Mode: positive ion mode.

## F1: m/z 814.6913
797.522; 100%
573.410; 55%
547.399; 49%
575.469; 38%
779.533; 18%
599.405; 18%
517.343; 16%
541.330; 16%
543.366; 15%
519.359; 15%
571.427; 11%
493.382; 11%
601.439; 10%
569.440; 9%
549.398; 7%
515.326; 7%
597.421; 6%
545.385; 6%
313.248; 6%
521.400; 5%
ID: Ion formula probably C51H92NO6+. It comes off at 1297 s.

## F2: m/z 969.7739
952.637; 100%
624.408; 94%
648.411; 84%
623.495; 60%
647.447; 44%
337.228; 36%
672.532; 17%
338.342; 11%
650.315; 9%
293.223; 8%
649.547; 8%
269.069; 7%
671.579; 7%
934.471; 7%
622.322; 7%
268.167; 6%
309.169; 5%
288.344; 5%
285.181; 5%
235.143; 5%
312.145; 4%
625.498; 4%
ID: Ion formula probably C63H102NO6+. What was isolated is the M+1 isotope of that ion. It comes off at 1298 s.

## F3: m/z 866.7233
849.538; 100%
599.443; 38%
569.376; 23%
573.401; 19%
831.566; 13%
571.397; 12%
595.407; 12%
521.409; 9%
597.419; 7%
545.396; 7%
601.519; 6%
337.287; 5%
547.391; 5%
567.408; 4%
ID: Ion formula probably C55H96NO6+. This scan alone may not settle the call. Much of the strong signal is not assigned to this ion. It comes off at 1300 s.

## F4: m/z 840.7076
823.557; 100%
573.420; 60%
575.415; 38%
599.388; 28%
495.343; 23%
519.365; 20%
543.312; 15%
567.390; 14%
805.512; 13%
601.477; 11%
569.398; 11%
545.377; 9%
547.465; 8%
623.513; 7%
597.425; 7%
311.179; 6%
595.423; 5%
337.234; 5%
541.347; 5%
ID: Ion formula probably C53H94NO6+. Much of the strong signal is not assigned to this ion. It comes off at 1306 s.

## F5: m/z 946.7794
929.658; 100%
600.423; 61% C36H58NO6+
601.436; 60%
599.509; 29%
649.449; 25% C41H61O6+
648.429; 17%
911.618; 11%
647.286; 7%
624.459; 5% C39H62NO5+
928.868; 5%
311.237; 5% C22H31O+
598.435; 4%
338.326; 4%
625.577; 4% C39H77O5+
ID: Ion formula probably C61H104NO6+. Estimated probability 0.57. It comes off at 1307 s.

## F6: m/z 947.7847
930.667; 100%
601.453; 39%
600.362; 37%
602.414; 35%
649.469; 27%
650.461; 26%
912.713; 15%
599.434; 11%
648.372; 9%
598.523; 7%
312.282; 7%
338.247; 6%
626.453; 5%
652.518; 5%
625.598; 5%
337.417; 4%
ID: Ion formula probably C61H104NO6+. What was isolated is the M+1 isotope of that ion. It comes off at 1324 s.

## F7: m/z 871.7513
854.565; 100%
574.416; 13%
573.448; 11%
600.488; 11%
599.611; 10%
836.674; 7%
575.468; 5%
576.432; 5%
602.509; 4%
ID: Ion formula probably C55H100NO6+. What was isolated is the M+1 isotope of that ion. It comes off at 1326 s.

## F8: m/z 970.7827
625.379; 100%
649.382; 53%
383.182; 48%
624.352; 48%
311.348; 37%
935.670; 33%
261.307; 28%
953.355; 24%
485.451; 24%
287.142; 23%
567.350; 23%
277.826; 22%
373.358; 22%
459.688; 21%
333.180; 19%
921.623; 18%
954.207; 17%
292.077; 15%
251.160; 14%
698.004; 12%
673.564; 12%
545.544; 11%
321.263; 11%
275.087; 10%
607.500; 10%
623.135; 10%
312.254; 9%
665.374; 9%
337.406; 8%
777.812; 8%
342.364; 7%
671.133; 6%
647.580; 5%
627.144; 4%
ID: Ion formula probably C63H104NO6+. This scan alone may not settle the call. Much of the strong signal is not assigned to this ion. It comes off at 1334 s.

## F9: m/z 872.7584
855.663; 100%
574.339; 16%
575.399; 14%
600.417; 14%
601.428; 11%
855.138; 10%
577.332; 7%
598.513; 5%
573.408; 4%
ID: Ion formula probably C55H100NO6+. What was isolated is the M+2 isotope of that ion. It comes off at 1343 s.

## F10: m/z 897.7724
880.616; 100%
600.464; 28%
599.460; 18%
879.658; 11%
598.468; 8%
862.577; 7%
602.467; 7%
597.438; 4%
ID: Ion formula probably C57H102NO6+. What was isolated is the M+1 isotope of that ion. It comes off at 1383 s.

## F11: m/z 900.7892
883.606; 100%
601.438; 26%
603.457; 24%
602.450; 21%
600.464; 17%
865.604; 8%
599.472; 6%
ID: Ion formula probably C57H104NO6+. What was isolated is the M+2 isotope of that ion. It comes off at 1398 s.

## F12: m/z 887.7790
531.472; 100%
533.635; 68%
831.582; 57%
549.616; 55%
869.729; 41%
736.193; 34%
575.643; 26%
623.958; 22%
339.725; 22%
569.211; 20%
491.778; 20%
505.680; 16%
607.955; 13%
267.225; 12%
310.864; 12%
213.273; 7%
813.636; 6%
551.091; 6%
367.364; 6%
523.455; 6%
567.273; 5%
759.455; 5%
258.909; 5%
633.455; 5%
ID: Ion formula probably C55H103N2O6+. Another ion of the same compound would help confirm this. It comes off at 1419 s.

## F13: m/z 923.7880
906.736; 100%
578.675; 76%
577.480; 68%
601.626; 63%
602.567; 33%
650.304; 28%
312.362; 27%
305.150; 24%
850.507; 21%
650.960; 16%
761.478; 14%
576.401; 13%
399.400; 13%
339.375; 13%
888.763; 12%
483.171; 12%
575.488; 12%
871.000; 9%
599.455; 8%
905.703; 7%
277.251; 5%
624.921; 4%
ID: Ion formula probably C59H104NO6+. What was isolated is the M+1 isotope of that ion. It comes off at 1431 s.

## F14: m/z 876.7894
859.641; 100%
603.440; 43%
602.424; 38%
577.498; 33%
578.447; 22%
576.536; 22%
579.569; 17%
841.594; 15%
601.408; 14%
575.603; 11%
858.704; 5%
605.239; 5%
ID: Ion formula probably C55H104NO6+. What was isolated is the M+2 isotope of that ion. It comes off at 1452 s.

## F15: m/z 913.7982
896.790; 100%
614.598; 33%
604.503; 11%
443.500; 11%
453.364; 7%
728.909; 6%
654.636; 6% C41H84NO4+
629.000; 5%
ID: Ion formula probably C57H105N2O6+. Another ion of the same compound would help confirm this. Estimated probability 0.50. It comes off at 1466 s.

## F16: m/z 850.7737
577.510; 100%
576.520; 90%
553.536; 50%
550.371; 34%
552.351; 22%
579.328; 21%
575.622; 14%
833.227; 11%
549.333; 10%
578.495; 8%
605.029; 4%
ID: Ion formula probably C53H102NO6+. What was isolated is the M+2 isotope of that ion. Estimated probability 0.64. It comes off at 1469 s.

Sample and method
Sample origin: Mus musculus
Instrument: LTQ-FT Thermo Scientific
Study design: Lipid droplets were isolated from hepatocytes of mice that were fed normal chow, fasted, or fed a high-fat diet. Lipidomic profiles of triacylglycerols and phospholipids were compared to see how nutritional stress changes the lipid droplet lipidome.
Genotype: wild type
Material: hepatocyte lipid droplets
Method: TG positive mode LC-MS, LTQ ion trap
Treatment: fasted, normal chow diet
Data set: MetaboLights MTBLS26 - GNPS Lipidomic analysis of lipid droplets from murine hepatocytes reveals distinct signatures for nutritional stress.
